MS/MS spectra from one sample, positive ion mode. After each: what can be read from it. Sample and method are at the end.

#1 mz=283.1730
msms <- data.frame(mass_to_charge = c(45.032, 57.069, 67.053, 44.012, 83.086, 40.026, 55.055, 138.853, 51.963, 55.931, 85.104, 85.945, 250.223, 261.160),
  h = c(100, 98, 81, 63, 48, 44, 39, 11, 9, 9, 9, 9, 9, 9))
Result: Candidate ion formulas, none certain: C12H27O7+ 0.53; C13H23N4O3+ 0.09. If right, neutral C12H26O7, [M+H]+. Under C12H27O7+: fragments: 83.086 C6H11+, 67.053 C5H7+, 57.069 C4H9+, 55.055 C4H7+, 45.032 C2H5O+. Eluted at 27.8 min. Collision energy 20.

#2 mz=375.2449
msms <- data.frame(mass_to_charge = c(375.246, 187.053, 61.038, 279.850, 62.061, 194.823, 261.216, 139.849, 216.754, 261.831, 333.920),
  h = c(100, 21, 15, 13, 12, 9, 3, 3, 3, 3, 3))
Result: Ion formula probably C21H36NaO4+. Another ion of the same compound would help confirm this. Eluted at 27.8 min. Collision energy 20.

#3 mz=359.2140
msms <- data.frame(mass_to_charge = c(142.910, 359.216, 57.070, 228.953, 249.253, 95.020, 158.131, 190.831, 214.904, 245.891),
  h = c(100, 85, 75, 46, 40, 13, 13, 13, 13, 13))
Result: Ion formula probably C20H32NaO4+. This scan alone may not settle the call. Some main peaks are unassigned, so the spectrum may be mixed. Eluted at 27.8 min. Collision energy 20.

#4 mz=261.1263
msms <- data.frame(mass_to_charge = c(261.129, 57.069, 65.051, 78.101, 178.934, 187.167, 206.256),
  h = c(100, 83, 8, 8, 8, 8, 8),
  assignment = c("C10H22NaO6+ precursor", "C4H9+", NA, NA, NA, NA, NA))
Result: Tentatively pentaethylene glycol, OCCOCCOCCOCCOCCO or a related isomer (C10H22O6, [M+Na]+). Another ion of the same compound would help confirm this. Eluted at 27.8 min. Collision energy 20.

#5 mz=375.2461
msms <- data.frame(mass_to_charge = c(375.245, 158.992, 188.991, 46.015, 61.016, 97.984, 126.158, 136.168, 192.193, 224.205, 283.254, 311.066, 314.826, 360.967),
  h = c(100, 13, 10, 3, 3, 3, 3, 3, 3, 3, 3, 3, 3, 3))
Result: Ion formula probably C21H36NaO4+. Another ion of the same compound would help confirm this. Eluted at 27.8 min. Collision energy 20.

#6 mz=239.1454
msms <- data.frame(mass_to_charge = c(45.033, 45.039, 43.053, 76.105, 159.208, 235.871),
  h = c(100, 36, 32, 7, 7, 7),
  assignment = c("C2H5O+", NA, "C3H7+", NA, NA, NA))
Result: [M+H]+ of C10H22O6; best candidate, uncertain: pentaethylene glycol, OCCOCCOCCOCCOCCO. This scan alone may not settle the call. Eluted at 27.8 min. Collision energy 20.
Candidates for C10H22O6 [M+H]+, with the chance of each: pentaethylene glycol, OCCOCCOCCOCCOCCO: 0.58; other: 0.42

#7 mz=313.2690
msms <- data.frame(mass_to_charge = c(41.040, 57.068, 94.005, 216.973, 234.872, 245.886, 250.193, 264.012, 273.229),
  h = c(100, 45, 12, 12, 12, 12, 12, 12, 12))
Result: Candidate ion formulas, none certain: C19H37O3+ 0.35. Fragments with one fitting formula: 57.068 C4H9+, 41.040 C3H5+. Eluted at 27.8 min. Collision energy 20.

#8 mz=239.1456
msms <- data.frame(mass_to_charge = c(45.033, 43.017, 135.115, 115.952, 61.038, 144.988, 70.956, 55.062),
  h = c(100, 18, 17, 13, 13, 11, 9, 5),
  assignment = c("C2H5O+", "C2H3O+", NA, NA, NA, NA, NA, NA))
Result: C10H23O6+; most likely C10H22O6 as [M+H]+. No structure assigned. This scan alone may not settle the call. Eluted at 27.8 min. Collision energy 20.
Candidates for C10H22O6 [M+H]+, with the chance of each: pentaethylene glycol, OCCOCCOCCOCCOCCO: 0.46; other: 0.54

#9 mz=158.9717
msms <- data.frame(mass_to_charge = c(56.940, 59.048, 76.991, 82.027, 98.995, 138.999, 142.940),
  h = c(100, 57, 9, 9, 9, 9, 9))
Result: Likely inorganic or metal-containing ion. This scan alone may not settle the call. Eluted at 27.8 min. Collision energy 20.

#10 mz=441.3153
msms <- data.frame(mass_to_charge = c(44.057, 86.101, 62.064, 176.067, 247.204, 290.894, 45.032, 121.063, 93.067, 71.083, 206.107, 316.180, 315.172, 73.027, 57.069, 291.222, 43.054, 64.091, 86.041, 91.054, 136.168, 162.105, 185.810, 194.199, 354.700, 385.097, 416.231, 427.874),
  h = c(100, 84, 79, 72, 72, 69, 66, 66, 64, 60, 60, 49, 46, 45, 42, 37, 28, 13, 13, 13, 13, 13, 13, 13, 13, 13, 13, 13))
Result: Fragments with one fitting formula: 73.027 C3H5O2+, 71.083 C5H11+, 57.069 C4H9+, 45.032 C2H5O+, 43.054 C3H7+. Eluted at 27.8 min. Collision energy 20.

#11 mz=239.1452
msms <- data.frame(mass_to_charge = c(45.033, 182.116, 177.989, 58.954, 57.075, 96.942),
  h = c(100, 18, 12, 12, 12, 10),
  assignment = c("C2H5O+", NA, NA, NA, NA, NA))
Result: [M+H]+ of C10H22O6; best candidate, uncertain: pentaethylene glycol, OCCOCCOCCOCCOCCO. Class: Organooxygen compounds. This scan alone may not settle the call. Eluted at 27.8 min. Collision energy 20.
Candidates for C10H22O6 [M+H]+, with the chance of each: pentaethylene glycol, OCCOCCOCCOCCOCCO: 0.59; other: 0.41

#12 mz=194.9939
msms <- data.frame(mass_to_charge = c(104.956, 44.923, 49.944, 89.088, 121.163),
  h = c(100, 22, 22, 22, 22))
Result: Likely inorganic or metal-containing ion. Eluted at 27.8 min. Collision energy 20.

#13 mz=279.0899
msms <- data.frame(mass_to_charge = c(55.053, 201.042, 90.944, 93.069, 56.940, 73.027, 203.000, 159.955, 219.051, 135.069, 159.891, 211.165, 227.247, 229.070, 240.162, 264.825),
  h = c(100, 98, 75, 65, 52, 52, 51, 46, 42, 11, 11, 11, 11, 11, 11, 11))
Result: Mass differences fit C6H6 to 201.042. Fragments with one fitting formula: 73.027 C3H5O2+, 55.053 C4H7+. Eluted at 27.8 min. Collision energy 20.

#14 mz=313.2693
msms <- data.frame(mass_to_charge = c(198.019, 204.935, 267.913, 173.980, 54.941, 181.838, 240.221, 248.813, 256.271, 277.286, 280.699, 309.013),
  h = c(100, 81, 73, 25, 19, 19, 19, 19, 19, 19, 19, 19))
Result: Composition C19H37O3+; not identified further. This scan alone may not settle the call. Some main peaks are unassigned, so the spectrum may be mixed. The spectrum may be mixed. Eluted at 27.8 min. Collision energy 20.

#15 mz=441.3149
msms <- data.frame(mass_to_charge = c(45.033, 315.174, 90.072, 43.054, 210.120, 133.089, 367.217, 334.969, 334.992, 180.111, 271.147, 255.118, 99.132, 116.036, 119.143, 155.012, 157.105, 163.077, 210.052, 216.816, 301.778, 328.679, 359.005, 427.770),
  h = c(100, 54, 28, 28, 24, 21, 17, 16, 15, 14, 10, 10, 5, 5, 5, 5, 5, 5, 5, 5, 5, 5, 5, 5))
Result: Fragments with one fitting formula: 45.033 C2H5O+, 43.054 C3H7+. Eluted at 27.8 min. Collision energy 20.

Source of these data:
Source: Homo sapiens
Instrument: Bruker TIMS tof MS
Preparation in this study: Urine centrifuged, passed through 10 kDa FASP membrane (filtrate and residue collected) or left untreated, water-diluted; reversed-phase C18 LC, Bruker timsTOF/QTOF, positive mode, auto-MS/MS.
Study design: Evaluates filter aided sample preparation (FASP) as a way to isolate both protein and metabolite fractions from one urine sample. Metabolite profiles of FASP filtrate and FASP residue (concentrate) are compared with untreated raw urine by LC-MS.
Extract: FASP filtrate
Material: urine
Sample metadata: sample source: Urine; factor: Metabolite peak Area
Title: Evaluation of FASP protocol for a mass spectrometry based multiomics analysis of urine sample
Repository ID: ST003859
